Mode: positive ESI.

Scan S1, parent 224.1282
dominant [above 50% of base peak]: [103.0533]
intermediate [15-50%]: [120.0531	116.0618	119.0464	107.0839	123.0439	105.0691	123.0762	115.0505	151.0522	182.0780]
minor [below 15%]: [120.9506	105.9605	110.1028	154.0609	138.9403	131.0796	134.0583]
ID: Ion formula probably C12H18NO3+. Some main peaks are unassigned, so the spectrum may be mixed. Eluted at 7.1 min.

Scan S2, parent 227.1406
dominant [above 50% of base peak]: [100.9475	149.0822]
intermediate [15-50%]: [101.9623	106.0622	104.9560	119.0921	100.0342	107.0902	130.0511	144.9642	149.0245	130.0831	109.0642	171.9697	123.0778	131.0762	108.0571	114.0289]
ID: Not annotated. Eluted at 7.2 min.

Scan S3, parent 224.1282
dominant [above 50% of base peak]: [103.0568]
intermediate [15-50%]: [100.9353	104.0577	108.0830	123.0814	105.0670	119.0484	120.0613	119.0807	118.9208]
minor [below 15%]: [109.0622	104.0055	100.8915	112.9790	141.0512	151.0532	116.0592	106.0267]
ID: Ion formula probably C12H18NO3+. Some main peaks are unassigned, so the spectrum may be mixed. Eluted at 7.5 min.

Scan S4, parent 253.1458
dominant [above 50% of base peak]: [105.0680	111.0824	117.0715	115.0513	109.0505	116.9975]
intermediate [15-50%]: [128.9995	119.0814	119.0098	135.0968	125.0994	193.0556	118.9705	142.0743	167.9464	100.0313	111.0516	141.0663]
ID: No annotation. Eluted at 7.2 min.

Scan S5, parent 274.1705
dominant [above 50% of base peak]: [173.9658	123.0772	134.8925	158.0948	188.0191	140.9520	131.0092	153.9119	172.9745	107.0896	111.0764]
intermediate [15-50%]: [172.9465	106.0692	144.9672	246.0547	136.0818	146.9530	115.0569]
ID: Not annotated. Eluted at 7.4 min.

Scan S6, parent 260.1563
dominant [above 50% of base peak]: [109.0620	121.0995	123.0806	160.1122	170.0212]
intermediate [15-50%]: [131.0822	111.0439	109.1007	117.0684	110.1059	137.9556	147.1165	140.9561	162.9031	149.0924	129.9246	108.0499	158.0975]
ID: No annotation. Eluted at 7.3 min.

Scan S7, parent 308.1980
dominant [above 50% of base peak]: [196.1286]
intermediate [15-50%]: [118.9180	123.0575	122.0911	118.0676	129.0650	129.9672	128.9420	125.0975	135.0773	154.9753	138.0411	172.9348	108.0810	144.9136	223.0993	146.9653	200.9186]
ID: Fragments with one fitting formula: 108.0810 C7H10N+. Eluted at 7.4 min.

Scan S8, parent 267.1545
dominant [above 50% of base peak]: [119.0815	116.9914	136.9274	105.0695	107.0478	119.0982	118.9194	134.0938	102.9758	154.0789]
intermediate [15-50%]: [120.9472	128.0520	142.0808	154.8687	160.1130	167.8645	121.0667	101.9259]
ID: Fragments with one fitting formula: 119.0815 C4H11N2O2+. Eluted at 7.1 min.

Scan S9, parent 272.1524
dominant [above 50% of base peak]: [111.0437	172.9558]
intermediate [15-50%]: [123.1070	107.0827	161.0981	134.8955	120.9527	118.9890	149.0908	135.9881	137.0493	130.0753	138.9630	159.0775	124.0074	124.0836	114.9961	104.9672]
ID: Unassigned. Eluted at 7.4 min.

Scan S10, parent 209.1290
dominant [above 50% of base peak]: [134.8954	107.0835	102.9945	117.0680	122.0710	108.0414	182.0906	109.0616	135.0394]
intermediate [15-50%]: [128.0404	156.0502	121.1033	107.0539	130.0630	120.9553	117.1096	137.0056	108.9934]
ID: Ion formula probably C11H17N2O2+. This scan alone may not settle the call. Some main peaks are unassigned, so the spectrum may be mixed. Eluted at 7.2 min.

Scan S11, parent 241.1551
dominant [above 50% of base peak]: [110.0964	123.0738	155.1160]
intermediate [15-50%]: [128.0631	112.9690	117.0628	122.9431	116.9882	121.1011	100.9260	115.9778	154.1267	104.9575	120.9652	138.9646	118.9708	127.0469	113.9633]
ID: Ion formula probably C12H21N2O3+. This scan alone may not settle the call. Some main peaks are unassigned, so the spectrum may be mixed. Eluted at 7.0 min.

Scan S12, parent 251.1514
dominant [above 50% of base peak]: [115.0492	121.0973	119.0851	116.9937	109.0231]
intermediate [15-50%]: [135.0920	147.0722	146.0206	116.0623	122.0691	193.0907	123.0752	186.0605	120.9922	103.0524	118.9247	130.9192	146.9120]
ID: Fragments with one fitting formula: 135.0920 C8H11N2+, 121.0973 C4H13N2O2+. Eluted at 7.1 min.

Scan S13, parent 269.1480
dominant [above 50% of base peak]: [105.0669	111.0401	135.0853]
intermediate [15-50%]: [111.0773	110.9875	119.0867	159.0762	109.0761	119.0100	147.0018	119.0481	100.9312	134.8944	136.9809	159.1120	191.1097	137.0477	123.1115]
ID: Fragments with one fitting formula: 159.0762 C6H11N2O3+, 109.0761 C6H9N2+. Eluted at 7.5 min.

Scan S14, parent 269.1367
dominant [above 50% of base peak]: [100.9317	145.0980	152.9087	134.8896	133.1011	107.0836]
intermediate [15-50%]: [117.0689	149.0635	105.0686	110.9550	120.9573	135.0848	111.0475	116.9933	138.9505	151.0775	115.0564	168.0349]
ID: Precursor loses C6H10O5 to 107.0836. Fragments with one fitting formula: 133.1011 C10H13+. Eluted at 7.3 min.

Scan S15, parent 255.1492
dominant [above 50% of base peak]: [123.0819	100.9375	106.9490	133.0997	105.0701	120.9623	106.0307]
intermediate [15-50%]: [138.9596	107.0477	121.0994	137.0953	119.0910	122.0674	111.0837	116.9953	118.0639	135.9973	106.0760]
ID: Fragments with one fitting formula: 105.0701 C8H9+. Eluted at 7.5 min.

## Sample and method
Listed for the study as a whole: rat, mouse
Mass spectrometer: 6530 QTOF/MS
Preparation in this study: Plasma samples from orally dosed animals analysed by LC-MS/MS on an Agilent 6530 QTOF.
This injection: time: 2 h; material: plasma
Title: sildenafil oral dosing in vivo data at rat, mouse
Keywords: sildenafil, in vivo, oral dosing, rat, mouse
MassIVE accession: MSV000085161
